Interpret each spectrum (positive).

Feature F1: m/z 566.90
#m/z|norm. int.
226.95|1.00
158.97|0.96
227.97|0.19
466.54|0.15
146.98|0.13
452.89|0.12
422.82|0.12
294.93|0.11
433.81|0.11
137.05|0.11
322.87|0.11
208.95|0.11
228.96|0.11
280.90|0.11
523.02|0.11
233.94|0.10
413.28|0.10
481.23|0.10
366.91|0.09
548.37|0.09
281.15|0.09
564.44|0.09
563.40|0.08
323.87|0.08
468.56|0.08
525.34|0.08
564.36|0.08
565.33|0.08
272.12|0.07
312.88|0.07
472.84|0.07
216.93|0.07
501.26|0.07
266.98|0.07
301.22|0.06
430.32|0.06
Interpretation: Reads as inorganic or metal-containing ion. Eluted at 590 s.

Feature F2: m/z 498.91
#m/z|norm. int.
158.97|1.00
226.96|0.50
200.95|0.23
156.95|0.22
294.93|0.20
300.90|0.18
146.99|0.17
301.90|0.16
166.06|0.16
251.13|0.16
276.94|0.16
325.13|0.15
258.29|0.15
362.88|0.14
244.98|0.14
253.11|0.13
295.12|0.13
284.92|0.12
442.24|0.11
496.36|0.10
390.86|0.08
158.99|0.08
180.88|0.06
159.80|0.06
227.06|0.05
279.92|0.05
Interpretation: Reads as inorganic or metal-containing ion. Eluted at 578 s.

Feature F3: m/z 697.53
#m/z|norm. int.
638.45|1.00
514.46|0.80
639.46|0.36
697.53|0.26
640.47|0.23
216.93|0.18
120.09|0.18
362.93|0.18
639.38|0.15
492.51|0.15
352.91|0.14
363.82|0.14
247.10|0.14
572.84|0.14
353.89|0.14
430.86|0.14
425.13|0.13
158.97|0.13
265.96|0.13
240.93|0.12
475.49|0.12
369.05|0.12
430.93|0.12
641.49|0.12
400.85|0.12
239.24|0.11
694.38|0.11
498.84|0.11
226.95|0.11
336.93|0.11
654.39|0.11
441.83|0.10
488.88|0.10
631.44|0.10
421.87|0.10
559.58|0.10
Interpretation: Tentative composition C37H75N2NaO6P+. This ion alone may not settle the call. Eluted at 582 s.

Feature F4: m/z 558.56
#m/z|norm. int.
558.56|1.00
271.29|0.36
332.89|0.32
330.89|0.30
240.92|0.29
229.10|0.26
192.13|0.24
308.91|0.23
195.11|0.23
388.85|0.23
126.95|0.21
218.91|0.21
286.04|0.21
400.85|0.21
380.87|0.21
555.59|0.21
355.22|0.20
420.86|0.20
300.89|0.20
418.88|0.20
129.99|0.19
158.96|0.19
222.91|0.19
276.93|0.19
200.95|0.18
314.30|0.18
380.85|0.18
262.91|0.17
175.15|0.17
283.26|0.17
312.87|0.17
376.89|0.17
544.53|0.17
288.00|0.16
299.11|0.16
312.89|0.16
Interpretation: Reads as inorganic or metal-containing ion. Eluted at 587 s.

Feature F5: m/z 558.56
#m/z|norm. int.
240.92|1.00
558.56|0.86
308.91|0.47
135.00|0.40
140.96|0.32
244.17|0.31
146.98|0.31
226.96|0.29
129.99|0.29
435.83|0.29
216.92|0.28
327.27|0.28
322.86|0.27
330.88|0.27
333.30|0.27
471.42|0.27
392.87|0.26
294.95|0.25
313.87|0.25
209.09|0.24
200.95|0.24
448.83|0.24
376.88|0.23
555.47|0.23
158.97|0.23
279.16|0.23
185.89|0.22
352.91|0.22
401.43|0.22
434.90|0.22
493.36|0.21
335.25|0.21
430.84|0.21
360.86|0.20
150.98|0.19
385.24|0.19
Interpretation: Reads as inorganic or metal-containing ion. Eluted at 578 s.

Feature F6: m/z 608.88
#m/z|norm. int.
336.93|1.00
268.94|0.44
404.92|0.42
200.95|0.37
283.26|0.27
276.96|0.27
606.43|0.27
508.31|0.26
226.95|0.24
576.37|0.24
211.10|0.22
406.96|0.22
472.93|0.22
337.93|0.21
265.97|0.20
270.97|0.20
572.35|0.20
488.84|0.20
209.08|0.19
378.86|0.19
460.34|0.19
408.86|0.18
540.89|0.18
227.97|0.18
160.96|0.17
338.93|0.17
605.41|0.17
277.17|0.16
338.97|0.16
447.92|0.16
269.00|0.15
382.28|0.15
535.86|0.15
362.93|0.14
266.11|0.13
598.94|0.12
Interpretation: Reads as inorganic or metal-containing ion. Eluted at 583 s.

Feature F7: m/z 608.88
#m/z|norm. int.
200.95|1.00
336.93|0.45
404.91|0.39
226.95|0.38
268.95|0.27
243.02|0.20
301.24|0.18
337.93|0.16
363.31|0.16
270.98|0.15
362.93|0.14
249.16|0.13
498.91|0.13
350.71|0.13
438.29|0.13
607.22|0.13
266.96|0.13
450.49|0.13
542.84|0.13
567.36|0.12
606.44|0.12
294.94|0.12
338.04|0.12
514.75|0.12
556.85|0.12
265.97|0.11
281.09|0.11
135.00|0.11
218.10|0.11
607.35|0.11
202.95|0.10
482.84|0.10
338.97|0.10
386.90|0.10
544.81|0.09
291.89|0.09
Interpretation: Reads as inorganic or metal-containing ion. Eluted at 584 s.

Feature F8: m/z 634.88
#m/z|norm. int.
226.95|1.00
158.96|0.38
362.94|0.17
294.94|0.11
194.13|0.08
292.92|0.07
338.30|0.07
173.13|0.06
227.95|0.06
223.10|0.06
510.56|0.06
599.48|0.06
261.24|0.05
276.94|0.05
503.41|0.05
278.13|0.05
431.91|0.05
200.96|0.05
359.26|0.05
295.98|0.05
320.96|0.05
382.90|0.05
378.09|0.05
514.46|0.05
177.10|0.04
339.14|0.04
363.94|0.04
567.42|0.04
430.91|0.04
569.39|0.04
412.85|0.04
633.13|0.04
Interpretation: Reads as inorganic or metal-containing ion. A better scan would help confirm this. Eluted at 582 s.

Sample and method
Organism or sample type: Homo sapiens
Mass spectrometer: maXis
Preparation in this study: Sputum extracted sequentially with ethyl acetate then methanol, dried and redissolved in methanol. Bruker maXis qTOF, water/acetonitrile gradient with 0.1% formic acid, 840 s run, positive ion data-dependent MS/MS.
Sample: extract: ethyl acetate then methanol; method: Bruker maXis qTOF, positive mode, LC-MS/MS; material: sputum; clinical group: cystic fibrosis
Project: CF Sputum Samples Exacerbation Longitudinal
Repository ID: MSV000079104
